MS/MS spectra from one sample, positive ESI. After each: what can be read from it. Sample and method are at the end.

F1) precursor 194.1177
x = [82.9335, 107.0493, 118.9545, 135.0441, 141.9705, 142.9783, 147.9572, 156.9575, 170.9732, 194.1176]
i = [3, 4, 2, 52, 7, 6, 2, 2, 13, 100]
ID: Ion formula C11H16NO2+; adduct and structure open. A better scan would help confirm this. Elutes at 123 s.
Fragment ions: m/z 194.1176 C11H16NO2+ (precursor); m/z 135.0441 C8H7O2+ loss of C3H9N; m/z 107.0493 C7H7O+ loss of C4H9NO

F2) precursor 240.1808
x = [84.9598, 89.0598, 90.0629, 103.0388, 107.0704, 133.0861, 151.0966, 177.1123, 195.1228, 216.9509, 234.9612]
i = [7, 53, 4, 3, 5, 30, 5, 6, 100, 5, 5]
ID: Likely 3,6,9,12-Tetraoxatetradecan-1-ol, CCOCCOCCOCCOCCO (C10H22O5, [M+NH4]+). Elutes at 140 s.
Structure candidates for C10H22O5 [M+NH4]+, most likely first: 3,6,9,12-Tetraoxatetradecan-1-ol, CCOCCOCCOCCOCCO 0.72; not listed 0.28
Fragment ions: m/z 195.1228 C8H19O5+ loss of C2H7N; m/z 177.1123 C8H17O4+ loss of C2H9NO; m/z 151.0966 C6H15O4+ (piece *OCCOCCOCCO); m/z 107.0704 C4H11O3+ (piece *OCCOCCO); m/z 89.0598 C4H9O2+

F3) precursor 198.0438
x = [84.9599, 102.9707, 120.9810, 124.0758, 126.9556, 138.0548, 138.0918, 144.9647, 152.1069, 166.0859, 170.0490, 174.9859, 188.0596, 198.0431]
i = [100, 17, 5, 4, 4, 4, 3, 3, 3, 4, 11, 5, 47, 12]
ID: Reads as calcium adduct ion (CaC7H12NO3+). Elutes at 181 s.

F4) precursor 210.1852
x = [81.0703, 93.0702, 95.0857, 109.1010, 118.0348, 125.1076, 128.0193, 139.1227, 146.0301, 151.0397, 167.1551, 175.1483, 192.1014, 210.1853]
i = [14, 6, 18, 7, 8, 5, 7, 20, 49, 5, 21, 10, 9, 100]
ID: Ion formula C13H24NO+; adduct and structure open. A better scan would help confirm this. Elutes at 566 s.

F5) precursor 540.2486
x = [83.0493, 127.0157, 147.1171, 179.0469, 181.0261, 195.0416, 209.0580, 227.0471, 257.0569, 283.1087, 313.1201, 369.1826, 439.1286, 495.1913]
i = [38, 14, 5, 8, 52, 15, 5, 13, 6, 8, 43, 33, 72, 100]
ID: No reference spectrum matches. No confident formula. Neutral losses: C2H7N to 495.1913. By mass alone: 147.1171 C11H15+. Elutes at 591 s.

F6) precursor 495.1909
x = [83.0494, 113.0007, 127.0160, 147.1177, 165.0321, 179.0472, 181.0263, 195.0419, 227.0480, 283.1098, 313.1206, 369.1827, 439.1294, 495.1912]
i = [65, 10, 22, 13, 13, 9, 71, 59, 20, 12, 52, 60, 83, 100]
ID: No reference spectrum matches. No confident formula. Neutral losses: C4H8 to 439.1294. By mass alone: 147.1177 C11H15+, 83.0494 C5H7O+. Elutes at 594 s.

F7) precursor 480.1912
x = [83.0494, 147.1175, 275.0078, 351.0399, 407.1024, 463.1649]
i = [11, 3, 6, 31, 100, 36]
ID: Best ion formula, uncertain: C20H36NO8P2+. Elutes at 601 s.
Structure candidates for C20H32O8P2 [M+NH4]+, most likely first: COP1(=O)OCC2(CO1)COP(=O)(Oc1ccc(C(C)(C)C)cc1C(C)(C)C)OC2 (in silico) 0.12; not listed 0.88
Fragment ions: m/z 463.1649 C20H33O8P2+ loss of NH3; m/z 407.1024 C16H25O8P2+ loss of C4H11N; m/z 351.0399 C12H17O8P2+; m/z 275.0078 C6H13O8P2+; m/z 83.0494 C5H7O+

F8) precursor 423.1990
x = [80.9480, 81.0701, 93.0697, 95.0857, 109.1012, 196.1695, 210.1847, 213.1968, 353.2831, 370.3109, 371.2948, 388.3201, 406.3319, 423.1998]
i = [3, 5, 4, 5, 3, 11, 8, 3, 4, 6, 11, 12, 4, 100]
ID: Ion formula C20H32NaO8+; adduct and structure open. This ion alone may not settle the call. Elutes at 605 s.

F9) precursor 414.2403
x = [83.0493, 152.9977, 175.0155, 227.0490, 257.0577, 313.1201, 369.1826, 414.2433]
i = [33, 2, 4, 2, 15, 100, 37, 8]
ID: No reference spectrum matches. Ranked ion formulas (unconfirmed): C21H37NO5P+ (96% of fragment height). Neutral losses: C2H7N to 369.1826. Elutes at 612 s.

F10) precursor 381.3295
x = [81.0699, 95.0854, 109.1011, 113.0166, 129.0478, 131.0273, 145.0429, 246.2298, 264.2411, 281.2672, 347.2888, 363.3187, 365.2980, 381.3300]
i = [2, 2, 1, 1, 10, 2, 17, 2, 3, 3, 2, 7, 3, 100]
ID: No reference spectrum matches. No confident formula. Neutral losses: H2O to 363.3187. By mass alone: 109.1011 C8H13+, 95.0854 C7H11+, 81.0699 C6H9+. Elutes at 632 s.

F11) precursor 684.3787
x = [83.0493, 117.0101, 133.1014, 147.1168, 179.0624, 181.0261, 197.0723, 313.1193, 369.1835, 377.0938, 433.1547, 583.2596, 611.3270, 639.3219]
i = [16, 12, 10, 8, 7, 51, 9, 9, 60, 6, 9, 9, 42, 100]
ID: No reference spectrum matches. Ranked ion formulas (unconfirmed): C35H60NO8P2+ (97% of fragment height). Neutral losses: C2H7N to 639.3219. By mass alone: 147.1168 C11H15+, 133.1014 C10H13+. Elutes at 656 s.

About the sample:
Source given for the study: environmental samples
Instrument: Q Exactive
Study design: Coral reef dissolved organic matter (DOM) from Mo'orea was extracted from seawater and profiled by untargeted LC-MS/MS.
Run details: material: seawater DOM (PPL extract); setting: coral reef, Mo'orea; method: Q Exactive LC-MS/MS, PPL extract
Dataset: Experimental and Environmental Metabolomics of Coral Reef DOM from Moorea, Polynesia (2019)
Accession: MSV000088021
